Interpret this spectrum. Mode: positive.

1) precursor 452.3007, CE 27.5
> 60 % at m/z 147.0439 [C9H7O2+].
25–60 % at m/z 119.0492 [C8H7O+].
5–25 % at m/z 91.0546 [C7H7+].
-> Best ion formula, uncertain: C25H42NO6+.

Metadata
Source given for the study: Crataegus pinnatifida
Mass spectrometer: Q Exactive
Project: Reference metabolome of Crataegus pinnatifida, several tissues, redundant spectra removed
